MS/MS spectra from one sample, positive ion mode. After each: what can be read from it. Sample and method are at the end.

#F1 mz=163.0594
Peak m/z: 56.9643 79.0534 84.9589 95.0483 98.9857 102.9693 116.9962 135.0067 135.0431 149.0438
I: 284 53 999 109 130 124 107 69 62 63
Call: Ion formula probably C6H11O5+. Some main peaks are unassigned, so the spectrum may be mixed. Observed at 1.5 min.

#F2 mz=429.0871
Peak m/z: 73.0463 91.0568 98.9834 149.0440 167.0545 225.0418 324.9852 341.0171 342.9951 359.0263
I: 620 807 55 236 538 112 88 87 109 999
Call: Likely siloxane background ion. Observed at 1.5 min.

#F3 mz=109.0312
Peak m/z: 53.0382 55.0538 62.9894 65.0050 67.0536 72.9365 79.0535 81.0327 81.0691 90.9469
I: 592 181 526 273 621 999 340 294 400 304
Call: Ion formula probably C3H9O2S+. This spectrum alone may not be enough to confirm it. Some main peaks are unassigned, so the spectrum may be mixed. Observed at 1.5 min.

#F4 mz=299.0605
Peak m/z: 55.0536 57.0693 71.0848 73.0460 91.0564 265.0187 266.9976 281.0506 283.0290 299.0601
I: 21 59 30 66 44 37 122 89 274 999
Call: Low-mass fragments fit 71.0848 C5H11+, 57.0693 C4H9+, 55.0536 C4H7+. No formula scored well. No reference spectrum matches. Observed at 1.5 min.

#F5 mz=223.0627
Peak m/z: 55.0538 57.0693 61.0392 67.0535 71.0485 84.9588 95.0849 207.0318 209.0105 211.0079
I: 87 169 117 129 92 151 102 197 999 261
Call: Low-mass fragments fit 95.0849 C7H11+, 71.0485 C4H7O+, 67.0535 C5H7+, 57.0693 C4H9+, 55.0538 C4H7+. No formula scored well. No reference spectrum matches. Observed at 1.5 min.

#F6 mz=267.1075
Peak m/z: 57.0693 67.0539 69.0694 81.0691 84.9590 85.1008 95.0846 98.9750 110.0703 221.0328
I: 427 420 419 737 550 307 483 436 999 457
annotation: [C4H9+] [C5H7+] [C5H9+] [C6H9+] - - [C7H11+] - [C5H8N3+] -
Call: C11H15N4O4+; most likely C11H14N4O4 as [M+H]+. No structure assigned. Observed at 1.5 min.

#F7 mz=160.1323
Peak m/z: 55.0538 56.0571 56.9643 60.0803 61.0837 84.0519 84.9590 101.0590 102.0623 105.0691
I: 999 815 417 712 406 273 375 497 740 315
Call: The ion is C8H18NO2+. Some main peaks are unassigned, so the spectrum may be mixed. Observed at 1.5 min.

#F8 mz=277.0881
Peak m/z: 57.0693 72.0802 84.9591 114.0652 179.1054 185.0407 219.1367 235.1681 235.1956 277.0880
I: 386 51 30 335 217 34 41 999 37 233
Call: Low-mass fragments fit 114.0652 C4H8N3O+, 72.0802 C4H10N+, 57.0693 C4H9+. No formula scored well. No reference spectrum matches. Observed at 1.5 min.

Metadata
Sample origin: Homo sapiens
Instrument: Orbitrap Fusion Lumos
Sample metadata: method: C18 HSS T3, positive mode; material: plasma (NIST SRM 1950); extract: cold ethanol protein precipitation
Study: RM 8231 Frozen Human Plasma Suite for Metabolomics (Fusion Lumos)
